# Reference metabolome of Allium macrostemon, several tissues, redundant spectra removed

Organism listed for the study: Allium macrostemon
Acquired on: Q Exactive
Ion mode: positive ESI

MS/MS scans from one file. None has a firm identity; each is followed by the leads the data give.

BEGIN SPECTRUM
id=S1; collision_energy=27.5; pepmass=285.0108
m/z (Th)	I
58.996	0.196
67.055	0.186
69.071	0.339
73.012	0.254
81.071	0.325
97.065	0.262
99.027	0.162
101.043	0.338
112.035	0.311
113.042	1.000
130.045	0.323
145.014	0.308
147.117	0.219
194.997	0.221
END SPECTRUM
No annotation.

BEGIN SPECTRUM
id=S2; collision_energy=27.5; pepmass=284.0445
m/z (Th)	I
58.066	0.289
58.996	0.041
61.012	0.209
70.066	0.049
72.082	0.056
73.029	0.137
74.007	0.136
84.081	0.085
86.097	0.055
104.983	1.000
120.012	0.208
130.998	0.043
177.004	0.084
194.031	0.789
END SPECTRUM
Tentative composition C9H18NO3S3+. Class: Carboxylic acids and derivatives. Estimated probability 0.60.
Chance of each structure for C9H17NO3S3 [M+H]+: 0.11 C=CC[S+]([O-])C(CC)SSCC(N)C(=O)O (in silico) | 0.04 C=CCS(=O)CCCSSCC(N)C(=O)O (in silico) | 0.85 other
Peak formulas, by exact mass: 194.031 = C6H12NO2S2+ (loss of C3H6OS) | 177.004 = C6H9O2S2+ | 130.998 = C5H7S2+ | 120.012 = C3H6NO2S+ | 104.983 = C3H5S2+ | 86.097 = C5H12N+ | 84.081 = C5H10N+ | 74.007 = C2H4NS+ | 73.029 = C3H5O2+ | 72.082 = C4H10N+ | 70.066 = C4H8N+ | 61.012 = C2H5S+ | 58.996 = C2H3S+ | 58.066 = C3H8N+

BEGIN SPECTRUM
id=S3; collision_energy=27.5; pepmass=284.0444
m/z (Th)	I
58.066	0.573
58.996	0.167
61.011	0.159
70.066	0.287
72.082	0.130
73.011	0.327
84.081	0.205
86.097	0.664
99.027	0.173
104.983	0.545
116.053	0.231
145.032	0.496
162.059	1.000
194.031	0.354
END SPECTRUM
Tentative composition C9H18NO3S3+. This spectrum alone may not be enough to confirm it. Estimated probability 0.65.
Peak formulas, by exact mass: 194.031 = C6H12NO2S2+ (loss of C3H6OS) | 162.059 = C6H12NO2S+ | 145.032 = C6H9O2S+ | 116.053 = C5H10NS+ | 104.983 = C3H5S2+ | 99.027 = C5H7S+ | 86.097 = C5H12N+ | 84.081 = C5H10N+ | 73.011 = C3H5S+ | 72.082 = C4H10N+ | 70.066 = C4H8N+ | 61.011 = C2H5S+ | 58.996 = C2H3S+ | 58.066 = C3H8N+

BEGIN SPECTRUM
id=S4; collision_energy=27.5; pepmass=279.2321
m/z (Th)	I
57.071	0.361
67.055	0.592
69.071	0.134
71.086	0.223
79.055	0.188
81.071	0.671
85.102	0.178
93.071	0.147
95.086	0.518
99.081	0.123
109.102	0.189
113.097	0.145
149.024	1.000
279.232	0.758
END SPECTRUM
Ion formula C18H31O2+; adduct and structure open. Estimated probability 1.00.
Peak formulas, by exact mass: 279.232 = precursor | 113.097 = C7H13O+ | 109.102 = C8H13+ | 99.081 = C6H11O+ | 95.086 = C7H11+ | 93.071 = C7H9+ | 85.102 = C6H13+ | 81.071 = C6H9+ | 79.055 = C6H7+ | 71.086 = C5H11+ | 69.071 = C5H9+ | 67.055 = C5H7+ | 57.071 = C4H9+

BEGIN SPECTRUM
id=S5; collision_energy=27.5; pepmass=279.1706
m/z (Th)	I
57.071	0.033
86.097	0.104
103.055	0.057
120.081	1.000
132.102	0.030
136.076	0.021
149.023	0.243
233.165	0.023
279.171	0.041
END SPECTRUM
Tentatively H-Ile-Phe, CCC(C)C(N)C(=O)NC(Cc1ccccc1)C(=O)O or a related isomer (C15H22N2O3, [M+H]+). Estimated probability 0.63.
Chance of each structure for C15H22N2O3 [M+H]+: 0.12 H-Leu-Phe-OH, CC(C)CC(N)C(=O)NC(Cc1ccccc1)C(=O)O | 0.06 H-Phe-Leu-OH, CC(C)CC(NC(=O)C(N)Cc1ccccc1)C(=O)O | 0.05 H-Ile-Phe, CCC(C)C(N)C(=O)NC(Cc1ccccc1)C(=O)O | 0.03 Phenylalanylisoleucine, CCC(C)C(NC(=O)C(N)Cc1ccccc1)C(=O)O | 0.74 other
Peak formulas, by exact mass: 279.171 = precursor | 149.023 = C8H5O3+ | 120.081 = C8H10N+ | 103.055 = C8H7+ | 86.097 = C5H12N+

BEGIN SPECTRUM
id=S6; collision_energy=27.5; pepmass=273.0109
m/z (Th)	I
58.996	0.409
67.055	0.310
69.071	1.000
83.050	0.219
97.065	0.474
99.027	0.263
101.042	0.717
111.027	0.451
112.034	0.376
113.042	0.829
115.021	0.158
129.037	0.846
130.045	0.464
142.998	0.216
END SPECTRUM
Unassigned.

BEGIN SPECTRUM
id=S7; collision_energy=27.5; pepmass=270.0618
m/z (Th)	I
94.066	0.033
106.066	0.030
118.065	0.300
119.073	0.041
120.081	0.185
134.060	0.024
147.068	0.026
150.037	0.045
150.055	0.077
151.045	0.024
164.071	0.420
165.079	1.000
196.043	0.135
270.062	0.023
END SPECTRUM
Tentative composition C12H16NO2S2+. Estimated probability 0.63.
Peak formulas, by exact mass: 270.062 = precursor | 196.043 = C9H10NO2S+ (loss of C3H6S) | 165.079 = C9H11NO2+• | 164.071 = C9H10NO2+ | 150.055 = C8H8NO2+ | 150.037 = C8H8NS+ | 120.081 = C8H10N+ | 118.065 = C8H8N+

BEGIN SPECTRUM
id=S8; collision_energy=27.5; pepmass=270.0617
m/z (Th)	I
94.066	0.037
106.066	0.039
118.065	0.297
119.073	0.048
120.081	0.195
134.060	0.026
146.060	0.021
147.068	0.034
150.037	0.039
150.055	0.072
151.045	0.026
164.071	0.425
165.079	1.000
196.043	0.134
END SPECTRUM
Tentative composition C12H16NO2S2+. Estimated probability 0.63.
Peak formulas, by exact mass: 196.043 = C9H10NO2S+ (loss of C3H6S) | 165.079 = C9H11NO2+• | 164.071 = C9H10NO2+ | 150.055 = C8H8NO2+ | 120.081 = C8H10N+ | 118.065 = C8H8N+

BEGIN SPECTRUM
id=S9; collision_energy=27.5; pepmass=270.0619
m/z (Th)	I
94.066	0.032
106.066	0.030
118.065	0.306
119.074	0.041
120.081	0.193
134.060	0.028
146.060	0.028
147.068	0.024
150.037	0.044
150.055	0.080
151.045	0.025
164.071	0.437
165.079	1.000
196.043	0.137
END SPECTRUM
Tentative composition C12H16NO2S2+. Estimated probability 0.63.
Peak formulas, by exact mass: 196.043 = C9H10NO2S+ (loss of C3H6S) | 165.079 = C9H11NO2+• | 164.071 = C9H10NO2+ | 150.055 = C8H8NO2+ | 150.037 = C8H8NS+ | 120.081 = C8H10N+ | 118.065 = C8H8N+

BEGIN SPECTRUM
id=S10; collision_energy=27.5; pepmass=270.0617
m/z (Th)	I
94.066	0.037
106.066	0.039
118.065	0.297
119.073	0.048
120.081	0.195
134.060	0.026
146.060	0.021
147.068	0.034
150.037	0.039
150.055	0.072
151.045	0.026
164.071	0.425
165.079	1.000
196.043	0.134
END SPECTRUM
Tentative composition C12H16NO2S2+. Estimated probability 0.63.
Peak formulas, by exact mass: 196.043 = C9H10NO2S+ (loss of C3H6S) | 165.079 = C9H11NO2+• | 164.071 = C9H10NO2+ | 150.055 = C8H8NO2+ | 120.081 = C8H10N+ | 118.065 = C8H8N+

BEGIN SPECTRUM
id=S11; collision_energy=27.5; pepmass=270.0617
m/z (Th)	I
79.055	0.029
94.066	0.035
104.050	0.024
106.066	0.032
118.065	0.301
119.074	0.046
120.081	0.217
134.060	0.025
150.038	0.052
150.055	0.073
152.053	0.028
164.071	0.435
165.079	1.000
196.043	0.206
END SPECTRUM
Tentative composition C12H16NO2S2+. Estimated probability 0.63.
Peak formulas, by exact mass: 196.043 = C9H10NO2S+ (loss of C3H6S) | 165.079 = C9H11NO2+• | 164.071 = C9H10NO2+ | 150.055 = C8H8NO2+ | 150.038 = C8H8NS+ | 120.081 = C8H10N+ | 118.065 = C8H8N+

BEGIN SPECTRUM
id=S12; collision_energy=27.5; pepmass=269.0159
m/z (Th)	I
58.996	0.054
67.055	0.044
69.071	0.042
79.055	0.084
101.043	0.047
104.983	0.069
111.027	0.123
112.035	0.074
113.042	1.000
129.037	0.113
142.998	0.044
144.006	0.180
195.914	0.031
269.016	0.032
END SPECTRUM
Candidate ion formulas, none certain: C9H9N4O2S2+ (76% of fragment height).

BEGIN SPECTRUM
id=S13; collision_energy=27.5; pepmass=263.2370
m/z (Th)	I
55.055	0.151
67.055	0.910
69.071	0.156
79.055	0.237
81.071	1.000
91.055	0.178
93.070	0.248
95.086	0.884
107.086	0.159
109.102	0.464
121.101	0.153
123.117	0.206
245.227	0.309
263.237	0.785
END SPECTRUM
Ion formula C18H31O+; adduct and structure open. Estimated probability 1.00.
Peak formulas, by exact mass: 263.237 = precursor | 245.227 = C18H29+ (loss of H2O) | 123.117 = C9H15+ | 121.101 = C9H13+ | 109.102 = C8H13+ | 107.086 = C8H11+ | 95.086 = C7H11+ | 93.070 = C7H9+ | 91.055 = C7H7+ | 81.071 = C6H9+ | 79.055 = C6H7+ | 69.071 = C5H9+ | 67.055 = C5H7+ | 55.055 = C4H7+

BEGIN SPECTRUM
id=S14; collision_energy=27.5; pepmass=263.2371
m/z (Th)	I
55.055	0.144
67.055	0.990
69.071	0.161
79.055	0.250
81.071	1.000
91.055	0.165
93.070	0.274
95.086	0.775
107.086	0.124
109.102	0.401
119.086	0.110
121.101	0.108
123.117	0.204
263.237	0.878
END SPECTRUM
Ion formula C18H31O+; adduct and structure open. Estimated probability 1.00.
Peak formulas, by exact mass: 263.237 = precursor | 123.117 = C9H15+ | 121.101 = C9H13+ | 119.086 = C9H11+ | 109.102 = C8H13+ | 107.086 = C8H11+ | 95.086 = C7H11+ | 93.070 = C7H9+ | 91.055 = C7H7+ | 81.071 = C6H9+ | 79.055 = C6H7+ | 69.071 = C5H9+ | 67.055 = C5H7+ | 55.055 = C4H7+

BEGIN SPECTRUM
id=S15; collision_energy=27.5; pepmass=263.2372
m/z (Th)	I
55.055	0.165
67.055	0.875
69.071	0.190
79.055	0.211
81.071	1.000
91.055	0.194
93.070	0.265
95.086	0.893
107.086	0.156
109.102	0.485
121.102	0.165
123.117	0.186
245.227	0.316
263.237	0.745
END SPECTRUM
Ion formula C18H31O+; adduct and structure open. Estimated probability 1.00.
Peak formulas, by exact mass: 263.237 = precursor | 245.227 = C18H29+ (loss of H2O) | 123.117 = C9H15+ | 121.102 = C9H13+ | 109.102 = C8H13+ | 107.086 = C8H11+ | 95.086 = C7H11+ | 93.070 = C7H9+ | 91.055 = C7H7+ | 81.071 = C6H9+ | 79.055 = C6H7+ | 69.071 = C5H9+ | 67.055 = C5H7+ | 55.055 = C4H7+

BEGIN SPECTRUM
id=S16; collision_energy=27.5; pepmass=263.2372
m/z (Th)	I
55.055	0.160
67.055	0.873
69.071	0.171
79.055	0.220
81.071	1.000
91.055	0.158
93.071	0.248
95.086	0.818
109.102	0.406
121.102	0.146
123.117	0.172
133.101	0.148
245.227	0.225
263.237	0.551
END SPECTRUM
Ion formula C18H31O+; adduct and structure open. Estimated probability 1.00.
Peak formulas, by exact mass: 263.237 = precursor | 245.227 = C18H29+ (loss of H2O) | 133.101 = C10H13+ | 123.117 = C9H15+ | 121.102 = C9H13+ | 109.102 = C8H13+ | 95.086 = C7H11+ | 93.071 = C7H9+ | 91.055 = C7H7+ | 81.071 = C6H9+ | 79.055 = C6H7+ | 69.071 = C5H9+ | 67.055 = C5H7+ | 55.055 = C4H7+

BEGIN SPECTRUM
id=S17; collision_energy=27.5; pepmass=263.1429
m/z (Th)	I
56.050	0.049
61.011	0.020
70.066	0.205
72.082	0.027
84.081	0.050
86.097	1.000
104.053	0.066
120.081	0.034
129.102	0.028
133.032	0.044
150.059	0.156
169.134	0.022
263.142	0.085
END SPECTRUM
Likely formula C11H22N2O3S ([M+H]+, ion C11H23N2O3S+). Class: Carboxylic acids and derivatives. Estimated probability 0.94.
Chance of each structure for C11H22N2O3S [M+H]+: 0.17 Leu-met, CSCCC(NC(=O)C(N)CC(C)C)C(=O)O | 0.07 H-Ile-Met-OH, CCC(C)C(N)C(=O)NC(CCSC)C(=O)O | 0.76 other
Peak formulas, by exact mass: 263.142 = precursor | 150.059 = C5H12NO2S+ | 133.032 = C5H9O2S+ | 104.053 = C4H10NS+ | 86.097 = C5H12N+ | 84.081 = C5H10N+ | 70.066 = C4H8N+ | 56.050 = C3H6N+

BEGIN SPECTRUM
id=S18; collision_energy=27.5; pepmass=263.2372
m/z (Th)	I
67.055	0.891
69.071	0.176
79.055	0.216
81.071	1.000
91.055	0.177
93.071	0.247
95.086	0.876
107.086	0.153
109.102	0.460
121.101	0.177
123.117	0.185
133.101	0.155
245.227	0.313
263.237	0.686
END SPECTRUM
Ion formula C18H31O+; adduct and structure open. Estimated probability 1.00.
Peak formulas, by exact mass: 263.237 = precursor | 245.227 = C18H29+ (loss of H2O) | 133.101 = C10H13+ | 123.117 = C9H15+ | 121.101 = C9H13+ | 109.102 = C8H13+ | 107.086 = C8H11+ | 95.086 = C7H11+ | 93.071 = C7H9+ | 91.055 = C7H7+ | 81.071 = C6H9+ | 79.055 = C6H7+ | 69.071 = C5H9+ | 67.055 = C5H7+

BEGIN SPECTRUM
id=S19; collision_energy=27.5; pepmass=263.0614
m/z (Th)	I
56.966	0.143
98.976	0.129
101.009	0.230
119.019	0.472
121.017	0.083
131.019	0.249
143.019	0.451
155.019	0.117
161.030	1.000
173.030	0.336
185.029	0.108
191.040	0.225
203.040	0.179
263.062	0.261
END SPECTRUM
Mass differences fit C2H4O2 to 203.040, C5H8O4 to 131.019, C6H10O5 to 101.009.

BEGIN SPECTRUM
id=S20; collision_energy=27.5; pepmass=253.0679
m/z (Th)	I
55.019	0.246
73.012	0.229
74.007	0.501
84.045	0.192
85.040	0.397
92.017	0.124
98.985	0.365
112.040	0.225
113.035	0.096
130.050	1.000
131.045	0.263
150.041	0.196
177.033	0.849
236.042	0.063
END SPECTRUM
Likely 2-[[2-amino-3-(propyldisulfanyl)propanoyl]amino]acetic acid, CCCSSCC(N)C(=O)NCC(=O)O or a close isomer (C8H16N2O3S2, [M+H]+). Estimated probability 0.72.
Chance of each structure for C8H16N2O3S2 [M+H]+: 0.72 2-[[2-amino-3-(propyldisulfanyl)propanoyl]amino]acetic acid, CCCSSCC(N)C(=O)NCC(=O)O | 0.28 other
Peak formulas, by exact mass: 236.042 = C8H14NO3S2+ (loss of NH3) | 177.033 = C5H9N2O3S+ (loss of C3H8S) | 150.041 = C5H12NS2+ | 131.045 = C4H7N2O3+ | 130.050 = C5H8NO3+ | 113.035 = C4H5N2O2+ | 112.040 = C5H6NO2+ | 92.017 = C2H6NOS+ | 85.040 = C3H5N2O+ | 84.045 = C4H6NO+ | 74.007 = C2H4NS+ | 73.012 = C3H5S+ | 55.019 = C3H3O+

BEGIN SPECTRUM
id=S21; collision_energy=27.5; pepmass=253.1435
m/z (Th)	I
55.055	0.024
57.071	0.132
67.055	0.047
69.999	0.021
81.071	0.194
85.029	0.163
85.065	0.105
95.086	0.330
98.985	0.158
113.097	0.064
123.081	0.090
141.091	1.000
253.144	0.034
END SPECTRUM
Likely formula C14H20O4 ([M+H]+, ion C14H21O4+). Estimated probability 0.70.
Peak formulas, by exact mass: 253.144 = precursor | 141.091 = C8H13O2+ | 123.081 = C8H11O+ | 113.097 = C7H13O+ | 95.086 = C7H11+ | 85.065 = C5H9O+ | 85.029 = C4H5O2+ | 81.071 = C6H9+ | 67.055 = C5H7+ | 57.071 = C4H9+

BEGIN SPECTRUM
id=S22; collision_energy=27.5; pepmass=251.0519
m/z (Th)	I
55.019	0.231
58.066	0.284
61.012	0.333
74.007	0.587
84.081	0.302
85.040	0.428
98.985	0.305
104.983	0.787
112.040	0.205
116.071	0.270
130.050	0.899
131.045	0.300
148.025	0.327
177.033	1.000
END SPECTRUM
Likely formula C8H14N2O3S2 ([M+H]+, ion C8H15N2O3S2+). Estimated probability 0.88.
Chance of each structure for C8H14N2O3S2 [M+H]+: 0.22 C=CCSSCC(N)C(=O)NCC(=O)O (in silico) | 0.78 other
Peak formulas, by exact mass: 177.033 = C5H9N2O3S+ (loss of C3H6S) | 148.025 = C5H10NS2+ | 131.045 = C4H7N2O3+ | 130.050 = C5H8NO3+ | 116.071 = C5H10NO2+ | 112.040 = C5H6NO2+ | 104.983 = C3H5S2+ | 85.040 = C3H5N2O+ | 84.081 = C5H10N+ | 74.007 = C2H4NS+ | 61.012 = C2H5S+ | 58.066 = C3H8N+ | 55.019 = C3H3O+

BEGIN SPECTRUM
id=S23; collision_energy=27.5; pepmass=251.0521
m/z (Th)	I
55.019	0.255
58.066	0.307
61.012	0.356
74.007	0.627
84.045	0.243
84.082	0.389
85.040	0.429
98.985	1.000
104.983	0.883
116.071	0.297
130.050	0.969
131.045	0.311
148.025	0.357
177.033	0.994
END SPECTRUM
Likely formula C8H14N2O3S2 ([M+H]+, ion C8H15N2O3S2+). Class: Carboxylic acids and derivatives. Estimated probability 0.87.
Chance of each structure for C8H14N2O3S2 [M+H]+: 0.22 C=CCSSCC(N)C(=O)NCC(=O)O (in silico) | 0.78 other
Peak formulas, by exact mass: 177.033 = C5H9N2O3S+ (loss of C3H6S) | 148.025 = C5H10NS2+ | 131.045 = C4H7N2O3+ | 130.050 = C5H8NO3+ | 116.071 = C5H10NO2+ | 104.983 = C3H5S2+ | 85.040 = C3H5N2O+ | 84.082 = C5H10N+ | 84.045 = C4H6NO+ | 74.007 = C2H4NS+ | 61.012 = C2H5S+ | 58.066 = C3H8N+ | 55.019 = C3H3O+

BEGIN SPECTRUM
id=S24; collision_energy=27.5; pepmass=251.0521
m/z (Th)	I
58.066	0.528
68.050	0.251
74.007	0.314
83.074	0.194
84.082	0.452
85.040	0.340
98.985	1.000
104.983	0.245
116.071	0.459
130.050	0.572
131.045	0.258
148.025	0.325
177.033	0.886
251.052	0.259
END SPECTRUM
Likely formula C8H14N2O3S2 ([M+H]+, ion C8H15N2O3S2+). Estimated probability 0.85.
Chance of each structure for C8H14N2O3S2 [M+H]+: 0.22 C=CCSSCC(N)C(=O)NCC(=O)O (in silico) | 0.78 other
Peak formulas, by exact mass: 251.052 = precursor | 177.033 = C5H9N2O3S+ (loss of C3H6S) | 148.025 = C5H10NS2+ | 131.045 = C4H7N2O3+ | 130.050 = C5H8NO3+ | 116.071 = C5H10NO2+ | 104.983 = C3H5S2+ | 85.040 = C3H5N2O+ | 84.082 = C5H10N+ | 74.007 = C2H4NS+ | 68.050 = C4H6N+ | 58.066 = C3H8N+

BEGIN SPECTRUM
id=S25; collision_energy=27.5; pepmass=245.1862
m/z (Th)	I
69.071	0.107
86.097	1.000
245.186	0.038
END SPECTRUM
Tentatively H-Leu-Ile-OH, CCC(C)C(NC(=O)C(N)CC(C)C)C(=O)O or a related isomer (C12H24N2O3, [M+H]+). Estimated probability 0.52.
Chance of each structure for C12H24N2O3 [M+H]+: 0.06 Isoleucylisoleucine, CCC(C)C(N)C(=O)NC(C(=O)O)C(C)CC | 0.05 Leucylleucine, CC(C)CC(N)C(=O)NC(CC(C)C)C(=O)O | 0.05 H-Leu-Ile-OH, CCC(C)C(NC(=O)C(N)CC(C)C)C(=O)O | 0.04 H-Ile-Leu-OH, CCC(C)C(N)C(=O)NC(CC(C)C)C(=O)O | 0.80 other
Peak formulas, by exact mass: 245.186 = precursor | 86.097 = C5H12N+ | 69.071 = C5H9+

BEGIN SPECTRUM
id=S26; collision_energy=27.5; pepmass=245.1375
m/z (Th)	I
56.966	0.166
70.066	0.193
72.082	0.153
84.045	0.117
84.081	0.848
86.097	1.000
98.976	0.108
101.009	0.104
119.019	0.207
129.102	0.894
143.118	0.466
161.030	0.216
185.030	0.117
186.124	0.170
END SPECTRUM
Low-mass fragments fit 143.118 C7H15N2O+, 129.102 C6H13N2O+.

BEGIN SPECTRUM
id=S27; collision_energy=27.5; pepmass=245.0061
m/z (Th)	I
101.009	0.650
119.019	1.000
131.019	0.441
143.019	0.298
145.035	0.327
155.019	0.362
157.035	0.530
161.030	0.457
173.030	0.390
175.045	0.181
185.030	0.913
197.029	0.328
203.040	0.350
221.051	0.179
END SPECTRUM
Unassigned.

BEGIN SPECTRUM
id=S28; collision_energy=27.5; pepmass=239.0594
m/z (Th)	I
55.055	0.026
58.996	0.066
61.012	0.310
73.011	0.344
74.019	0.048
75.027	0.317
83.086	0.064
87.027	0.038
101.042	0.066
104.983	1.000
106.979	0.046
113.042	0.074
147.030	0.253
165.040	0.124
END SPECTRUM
Likely formula C9H18OS3 ([M+H]+, ion C9H19OS3+). Estimated probability 0.73.
Chance of each structure for C9H18OS3 [M+H]+: 0.48 1-Propenyl 1-(propylsulfinyl)propyl disulfide, CC=CSSC(CC)[S+]([O-])CCC | 0.03 1-(propyldisulfanyl)-3-propylsulfinylprop-1-ene, CCCSSC=CCS(=O)CCC | 0.49 other
Peak formulas, by exact mass: 165.040 = C6H13OS2+ (loss of C3H6S) | 147.030 = C6H11S2+ (loss of C3H8OS) | 113.042 = C6H9S+ | 104.983 = C3H5S2+ | 101.042 = C5H9S+ | 83.086 = C6H11+ | 75.027 = C3H7S+ | 73.011 = C3H5S+ | 61.012 = C2H5S+ | 58.996 = C2H3S+

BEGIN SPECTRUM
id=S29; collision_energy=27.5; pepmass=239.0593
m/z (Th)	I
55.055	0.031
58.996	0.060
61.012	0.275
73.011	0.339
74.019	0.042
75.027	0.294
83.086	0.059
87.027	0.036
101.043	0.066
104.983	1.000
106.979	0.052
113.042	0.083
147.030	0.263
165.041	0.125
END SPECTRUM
Likely formula C9H18OS3 ([M+H]+, ion C9H19OS3+). Estimated probability 0.73.
Chance of each structure for C9H18OS3 [M+H]+: 0.48 1-Propenyl 1-(propylsulfinyl)propyl disulfide, CC=CSSC(CC)[S+]([O-])CCC | 0.03 1-(propyldisulfanyl)-3-propylsulfinylprop-1-ene, CCCSSC=CCS(=O)CCC | 0.49 other
Peak formulas, by exact mass: 165.041 = C6H13OS2+ (loss of C3H6S) | 147.030 = C6H11S2+ (loss of C3H8OS) | 113.042 = C6H9S+ | 104.983 = C3H5S2+ | 101.043 = C5H9S+ | 83.086 = C6H11+ | 75.027 = C3H7S+ | 73.011 = C3H5S+ | 61.012 = C2H5S+ | 58.996 = C2H3S+
